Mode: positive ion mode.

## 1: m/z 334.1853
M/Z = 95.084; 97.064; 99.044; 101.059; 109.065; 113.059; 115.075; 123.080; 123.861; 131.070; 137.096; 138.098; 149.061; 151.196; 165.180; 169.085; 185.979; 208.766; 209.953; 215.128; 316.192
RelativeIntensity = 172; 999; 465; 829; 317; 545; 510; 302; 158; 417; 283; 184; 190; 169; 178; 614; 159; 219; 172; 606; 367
Ion C15H28NO7+, likely [M+NH4]+ of C15H24O7; structure open. This scan alone may not settle the call. Retention time: 697 s.
Peaks: 95.084 = C7H11+; 97.064 = C6H9O+; 99.044 = C5H7O2+; 101.059 = C5H9O2+; 109.065 = C7H9O+; 113.059 = C6H9O2+; 115.075 = C6H11O2+; 123.080 = C8H11O+; 131.070 = C6H11O3+; 137.096 = C9H13O+ loss of C6H15NO6; 169.085 = C9H13O3+ loss of C6H15NO4; 215.128 = C11H19O4+ loss of C4H9NO3

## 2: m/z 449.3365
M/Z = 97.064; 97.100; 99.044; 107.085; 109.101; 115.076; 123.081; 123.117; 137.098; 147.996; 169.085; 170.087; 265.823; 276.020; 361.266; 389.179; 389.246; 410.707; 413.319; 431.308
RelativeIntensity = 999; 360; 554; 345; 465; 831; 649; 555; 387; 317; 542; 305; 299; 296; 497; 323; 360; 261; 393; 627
Ion formula probably C26H45N2O4+. This scan alone may not settle the call. Retention time: 713 s.
Peaks: 97.064 = C6H9O+; 97.100 = C7H13+; 99.044 = C5H7O2+; 107.085 = C8H11+; 109.101 = C8H13+; 115.076 = C6H11O2+; 123.081 = C8H11O+; 123.117 = C9H15+; 169.085 = C9H13O3+

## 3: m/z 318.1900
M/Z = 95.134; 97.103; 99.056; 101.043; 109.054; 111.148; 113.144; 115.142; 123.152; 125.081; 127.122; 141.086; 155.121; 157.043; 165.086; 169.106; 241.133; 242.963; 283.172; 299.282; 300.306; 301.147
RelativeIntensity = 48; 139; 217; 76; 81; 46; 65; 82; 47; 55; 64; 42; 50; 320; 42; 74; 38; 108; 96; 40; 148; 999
Composition C15H28NO6+; not identified further. This scan alone may not settle the call. Some main peaks are unassigned, so the spectrum may be mixed. Retention time: 686 s.

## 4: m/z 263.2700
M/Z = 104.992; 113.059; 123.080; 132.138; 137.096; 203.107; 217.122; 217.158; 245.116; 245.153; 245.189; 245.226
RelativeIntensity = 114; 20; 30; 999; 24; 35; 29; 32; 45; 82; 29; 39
Ion formula probably C14H35N2O2+. Retention time: 691 s.
Peaks: 132.138 = C7H18NO+ loss of C7H17NO

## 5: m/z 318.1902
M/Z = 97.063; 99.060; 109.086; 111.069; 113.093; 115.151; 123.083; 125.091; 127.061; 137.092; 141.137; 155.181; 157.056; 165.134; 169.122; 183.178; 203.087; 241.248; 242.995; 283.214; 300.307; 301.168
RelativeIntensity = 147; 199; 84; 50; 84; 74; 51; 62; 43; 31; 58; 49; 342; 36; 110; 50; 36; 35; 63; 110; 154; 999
Ion formula probably C15H28NO6+. This scan alone may not settle the call. Retention time: 701 s.

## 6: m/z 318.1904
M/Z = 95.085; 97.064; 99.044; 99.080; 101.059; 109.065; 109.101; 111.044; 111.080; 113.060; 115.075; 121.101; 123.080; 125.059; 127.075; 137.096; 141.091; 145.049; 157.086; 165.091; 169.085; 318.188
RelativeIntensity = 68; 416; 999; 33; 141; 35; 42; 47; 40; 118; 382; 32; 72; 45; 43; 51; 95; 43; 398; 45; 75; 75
Ion C15H28NO6+, likely [M+NH4]+ of C15H24O6; structure open. Retention time: 714 s.
Peaks: 95.085 = C7H11+; 97.064 = C6H9O+; 99.044 = C5H7O2+; 101.059 = C5H9O2+; 109.101 = C8H13+; 111.044 = C6H7O2+; 111.080 = C7H11O+; 113.060 = C6H9O2+; 115.075 = C6H11O2+; 123.080 = C8H11O+ loss of C7H17NO5; 125.059 = C7H9O2+ loss of C8H19NO4; 127.075 = C7H11O2+ loss of C8H17NO4; 137.096 = C9H13O+ loss of C6H15NO5; 141.091 = C8H13O2+ loss of C7H15NO4; 145.049 = C6H9O4+ loss of C9H19NO2; 157.086 = C8H13O3+ loss of C7H15NO3; 165.091 = C10H13O2+ loss of C5H15NO4; 169.085 = C9H13O3+ loss of C6H15NO3; 318.188 = C15H28NO6+ precursor
Possible structures for C15H24O6 [M+NH4]+ (probability): CC=COC1C(C2COC(C)(C)O2)OC2OC(C)(C)OC21 0.11; none of these 0.89

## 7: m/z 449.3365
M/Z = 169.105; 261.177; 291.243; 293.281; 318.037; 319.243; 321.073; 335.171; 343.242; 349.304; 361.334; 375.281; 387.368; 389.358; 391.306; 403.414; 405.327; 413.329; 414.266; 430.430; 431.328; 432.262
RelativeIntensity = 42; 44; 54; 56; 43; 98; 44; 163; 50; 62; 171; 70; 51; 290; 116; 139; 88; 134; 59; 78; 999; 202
Ion formula probably C26H45N2O4+. Retention time: 714 s.
Peaks: 291.243 = C18H31N2O+ loss of C8H14O3; 361.334 = C24H43NO+•; 391.306 = C24H41NO3+•; 431.328 = C26H43N2O3+ loss of H2O

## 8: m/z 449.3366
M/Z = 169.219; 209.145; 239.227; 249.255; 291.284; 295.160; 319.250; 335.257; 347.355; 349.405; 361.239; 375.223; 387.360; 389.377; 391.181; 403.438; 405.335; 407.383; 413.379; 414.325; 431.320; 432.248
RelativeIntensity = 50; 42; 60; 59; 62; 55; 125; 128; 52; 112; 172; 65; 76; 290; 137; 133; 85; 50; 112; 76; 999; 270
Ion formula probably C26H45N2O4+. This scan alone may not settle the call. Retention time: 688 s.

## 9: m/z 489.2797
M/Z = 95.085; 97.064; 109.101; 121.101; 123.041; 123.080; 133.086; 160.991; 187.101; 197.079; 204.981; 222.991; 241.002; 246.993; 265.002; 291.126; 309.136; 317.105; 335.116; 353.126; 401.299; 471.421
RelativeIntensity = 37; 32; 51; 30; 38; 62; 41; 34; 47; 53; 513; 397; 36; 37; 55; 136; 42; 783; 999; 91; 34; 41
Low-mass fragments fit 123.080 C8H11O+, 109.101 C8H13+. Retention time: 707 s.

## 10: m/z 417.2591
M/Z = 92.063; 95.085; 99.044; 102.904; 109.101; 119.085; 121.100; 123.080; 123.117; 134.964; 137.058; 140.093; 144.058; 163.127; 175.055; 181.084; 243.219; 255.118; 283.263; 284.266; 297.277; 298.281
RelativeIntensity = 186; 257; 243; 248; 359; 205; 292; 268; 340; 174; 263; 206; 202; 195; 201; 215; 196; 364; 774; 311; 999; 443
Low-mass fragments fit 140.093 C5H10N5+, 123.117 C9H15+, 123.080 C8H11O+, 121.100 C9H13+, 119.085 C9H11+, 109.101 C8H13+, 99.044 C5H7O2+, 95.085 C7H11+. Retention time: 694 s.

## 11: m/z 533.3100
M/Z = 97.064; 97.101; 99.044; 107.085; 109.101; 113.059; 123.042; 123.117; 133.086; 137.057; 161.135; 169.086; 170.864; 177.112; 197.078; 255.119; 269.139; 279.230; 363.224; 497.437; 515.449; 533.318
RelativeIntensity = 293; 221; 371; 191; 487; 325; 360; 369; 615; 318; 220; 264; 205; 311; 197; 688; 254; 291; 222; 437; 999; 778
Ion formula probably C30H45O8+. This scan alone may not settle the call. Retention time: 692 s.
Peaks: 97.064 = C6H9O+; 97.101 = C7H13+; 99.044 = C5H7O2+; 107.085 = C8H11+; 109.101 = C8H13+; 113.059 = C6H9O2+; 123.117 = C9H15+; 169.086 = C9H13O3+; 269.139 = C14H21O5+; 279.230 = C18H31O2+

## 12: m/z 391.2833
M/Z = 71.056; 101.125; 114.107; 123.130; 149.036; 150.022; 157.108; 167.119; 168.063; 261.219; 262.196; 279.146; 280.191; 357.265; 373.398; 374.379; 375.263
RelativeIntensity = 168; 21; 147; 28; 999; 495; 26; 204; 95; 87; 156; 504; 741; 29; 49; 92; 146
Ion formula probably C24H39O4+. This scan alone may not settle the call. Some main peaks are unassigned, so the spectrum may be mixed. Retention time: 710 s.

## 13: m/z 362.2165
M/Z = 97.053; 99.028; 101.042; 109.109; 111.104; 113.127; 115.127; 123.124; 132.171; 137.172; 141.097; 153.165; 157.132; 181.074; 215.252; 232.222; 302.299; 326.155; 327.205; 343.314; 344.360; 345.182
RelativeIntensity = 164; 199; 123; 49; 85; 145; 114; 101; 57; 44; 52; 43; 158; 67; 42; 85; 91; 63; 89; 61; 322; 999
Composition C17H32NO7+; not identified further. This scan alone may not settle the call. Some main peaks are unassigned, so the spectrum may be mixed. Retention time: 711 s.

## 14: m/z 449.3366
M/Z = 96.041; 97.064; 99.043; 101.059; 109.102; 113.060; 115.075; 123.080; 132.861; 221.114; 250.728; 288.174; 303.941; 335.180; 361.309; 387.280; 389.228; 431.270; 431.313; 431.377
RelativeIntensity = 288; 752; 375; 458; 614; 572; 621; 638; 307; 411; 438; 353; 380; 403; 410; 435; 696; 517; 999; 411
Ion formula probably C26H45N2O4+. This scan alone may not settle the call. Retention time: 688 s.

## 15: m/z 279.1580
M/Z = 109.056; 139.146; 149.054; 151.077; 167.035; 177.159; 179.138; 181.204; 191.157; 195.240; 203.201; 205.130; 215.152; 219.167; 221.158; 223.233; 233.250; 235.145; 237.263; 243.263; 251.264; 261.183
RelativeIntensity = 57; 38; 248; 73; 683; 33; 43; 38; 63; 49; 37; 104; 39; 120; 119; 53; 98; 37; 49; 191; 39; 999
Composition C16H23O4+; not identified further. This scan alone may not settle the call. Some main peaks are unassigned, so the spectrum may be mixed. Retention time: 706 s.

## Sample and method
Organism or sample type: Homo sapiens
Acquired on: LTQ Velos ETD
Study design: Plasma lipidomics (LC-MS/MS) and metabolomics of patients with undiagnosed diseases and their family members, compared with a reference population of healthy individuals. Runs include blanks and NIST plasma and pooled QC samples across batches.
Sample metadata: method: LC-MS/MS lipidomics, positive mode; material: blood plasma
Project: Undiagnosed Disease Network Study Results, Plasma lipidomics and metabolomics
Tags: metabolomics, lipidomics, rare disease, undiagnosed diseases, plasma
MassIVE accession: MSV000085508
